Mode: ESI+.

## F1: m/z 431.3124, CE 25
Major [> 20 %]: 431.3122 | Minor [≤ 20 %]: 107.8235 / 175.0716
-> Composition C25H44NaO4+; not identified further. Another ion of the same compound would help confirm this. RT 4.2 min.

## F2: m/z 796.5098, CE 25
Major [> 20 %]: 184.0730 [C5H15NO4P+] / 613.4421 / 737.4366 / 796.5028 | Minor [≤ 20 %]: 81.0704 / 86.0968 [C5H12N+] / 162.9555 / 227.8192 / 313.2731 / 627.5265 / 637.4808 [C34H70O8P+] / 655.4866 [C41H68O4P+]
-> Likely the lipid PS 37:5 (C43H74NO10P, [M+H]+). (p = 0.76). RT 4.2 min.

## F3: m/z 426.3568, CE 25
Major [> 20 %]: 95.0494 [C6H7O+] / 97.0285 [C5H5O2+] / 135.0803 [C9H11O+] / 230.2473 [C14H32NO+] / 355.2634 | Minor [≤ 20 %]: 85.0287 [C4H5O2+] / 89.0075 / 89.0508 / 93.0698 [C7H9+] / 95.0858 [C7H11+] / 107.0856 [C8H11+] / 109.0646 [C7H9O+] / 151.0752 [C9H11O2+] / 153.0909 [C9H13O2+] / 301.2333 / 373.2727
-> Tentative composition C25H48NO4+. (p = 0.64). RT 4.2 min.

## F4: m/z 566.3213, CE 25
Major [> 20 %]: 146.9815 [C2H5NaO4P+] / 383.2551 / 507.2474 [C25H41NaO7P+ (loss of C3H9N)] / 566.3174 [C28H50NNaO7P+ (precursor)] | Minor [≤ 20 %]: 86.0969 [C5H12N+] / 95.0856 / 104.1071 [C5H14NO+] / 119.0851 / 142.9385 / 184.0725 / 301.2225 / 361.2720 [C21H38NaO3+] / 477.2268 / 520.2685
-> Likely the lipid LPC 20:4 (C28H50NO7P, [M+Na]+). (p = 0.85). RT 4.2 min.

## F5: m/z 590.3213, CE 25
Major [> 20 %]: 86.0968 [C5H12N+] / 104.1073 [C5H14NO+] / 146.9815 [C2H5NaO4P+] / 407.2546 [C18H41NaO6P+] / 531.2471 [C27H41NaO7P+ (loss of C3H9N)] / 590.3141 | Minor [≤ 20 %]: 81.0702 / 93.0697 / 95.0856 / 131.0844 / 301.2079 / 301.2480 / 385.2734 / 407.1951 / 531.1515 / 531.3287
-> Tentatively the lipid LPC 22:6 (C30H50NO7P, [M+Na]+). (p = 0.62). RT 4.2 min.

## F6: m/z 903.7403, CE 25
Major [> 20 %]: 903.7391 [C57H100NaO6+ (precursor)] | Minor [≤ 20 %]: 81.0702 [C6H9+] / 83.0858 [C6H11+] / 95.0858 [C7H11+] / 109.1014 [C8H13+] / 111.1173 [C8H15+] / 184.0732 [C9H12O4+•] / 293.2112 [C18H29O3+] / 599.5054 [C39H67O4+] / 601.5212 [C39H69O4+] / 602.5238 / 603.5342 / 604.5377 / 606.5536 / 621.4827 / 623.4987 / 720.4901 / 844.4794
-> Composition C57H100NaO6+; not identified further. (p = 0.93). RT 4.3 min.

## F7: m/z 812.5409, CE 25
Major [> 20 %]: 184.0730 / 629.4738 / 753.4664 [C39H71NaO10P+ (loss of C3H9N)] / 812.5373 [C42H80NNaO10P+ (precursor)] | Minor [≤ 20 %]: 86.0968 [C5H12N+] / 146.9814 / 185.0764
-> Likely the lipid PC 34:2;O2 (C42H80NO10P, [M+Na]+). Another ion of the same compound would help confirm this. (p = 0.87). RT 4.3 min.

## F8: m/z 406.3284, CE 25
Major [> 20 %]: 360.3229 [C22H43NNaO+ (loss of CH2O2)] / 406.3290 [C23H45NNaO3+ (precursor)] | Minor [≤ 20 %]: 353.2451 / 383.0543
-> Tentative composition C23H45NNaO3+. (p = 0.51). RT 4.3 min.
Ranked candidates for C23H45NO3 [M+Na]+: Serinolamide A, CCCCCCCCCCCCCC=CCCC(=O)N(C)C(CO)COC: 0.22; something else: 0.78

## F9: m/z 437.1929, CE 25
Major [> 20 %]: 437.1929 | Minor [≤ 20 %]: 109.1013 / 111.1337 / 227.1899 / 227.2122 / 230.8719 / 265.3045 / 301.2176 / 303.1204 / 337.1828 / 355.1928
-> Tentative composition C24H30NaO6+. A better scan would help confirm this. RT 4.3 min.

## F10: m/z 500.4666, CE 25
Major [> 20 %]: 244.2266 [C14H30NO2+] / 283.2625 [C18H35O2+] / 500.4669 [C30H62NO4+ (precursor)] | Minor [≤ 20 %]: 85.0288 / 107.0421 / 122.8924 / 125.1115 / 178.8454 / 200.2008 [C12H26NO+] / 262.2380 [C14H32NO3+] / 274.1407 / 301.2219 / 337.2749 / 347.4288 / 438.4292 / 452.8947 / 457.2328
-> Ion C30H62NO4+, likely [M+H]+ of C30H61NO4; structure open. (p = 0.74). RT 4.3 min.
Ranked candidates for C30H61NO4 [M+H]+: CCCCCCCCCCCCCCCC(=O)OCCN(CCCCCCCC)CCOCCO (in silico): 0.20; something else: 0.80

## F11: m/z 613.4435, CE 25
Major [> 20 %]: 613.4429 [C36H62NaO6+ (precursor)] | Minor [≤ 20 %]: 231.1360 [C13H20NaO2+] / 271.1674 [C16H24NaO2+] / 315.1922 / 357.2037 [C20H30NaO4+] / 595.4333 [C36H60NaO5+ (loss of H2O)]
-> Tentative composition C36H62NaO6+. (p = 0.84). RT 4.4 min.

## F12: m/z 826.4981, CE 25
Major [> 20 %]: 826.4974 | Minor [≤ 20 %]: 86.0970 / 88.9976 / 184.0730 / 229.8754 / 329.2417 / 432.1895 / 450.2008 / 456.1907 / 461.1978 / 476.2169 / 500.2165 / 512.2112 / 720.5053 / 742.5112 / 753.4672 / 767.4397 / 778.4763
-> Tentative composition C42H78KNO10P+. Another ion of the same compound would help confirm this. RT 4.4 min.

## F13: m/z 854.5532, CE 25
Major [> 20 %]: 184.0730 [C5H15NO4P+] | Minor [≤ 20 %]: 86.0969 [C5H12N+] / 104.1071 / 124.9998 / 495.2288 / 660.4069 / 671.4791 / 705.4437 / 707.4205 / 836.5381 / 854.5448
-> Tentative composition C46H81NO11P+. (p = 0.72). RT 4.4 min.

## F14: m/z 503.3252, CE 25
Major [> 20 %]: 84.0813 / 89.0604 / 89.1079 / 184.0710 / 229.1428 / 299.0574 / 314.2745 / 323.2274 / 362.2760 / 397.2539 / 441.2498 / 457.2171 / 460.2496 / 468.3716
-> Fragments with one fitting formula: 89.1079 C4H13N2+, 89.0604 C4H9O2+, 84.0813 C5H10N+. Possible markers: 89.0604 (polyethylene glycol unit), 84.0813 (lysine or pipecolate immonium). No formula scored well. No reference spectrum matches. RT 4.4 min.

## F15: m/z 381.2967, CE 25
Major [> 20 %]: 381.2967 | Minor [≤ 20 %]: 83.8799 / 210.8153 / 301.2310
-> Tentative composition C21H42NaO4+. A better scan would help confirm this. RT 4.5 min.

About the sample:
Species: Mus musculus
Instrument: Thermo Q Exactive Plus Orbitrap
Time: 3 h NAC
Treatment: 24 h fasting then N-acetylcysteine
Method: positive mode, reversed phase C18
Material: liver
Genotype: wild type
This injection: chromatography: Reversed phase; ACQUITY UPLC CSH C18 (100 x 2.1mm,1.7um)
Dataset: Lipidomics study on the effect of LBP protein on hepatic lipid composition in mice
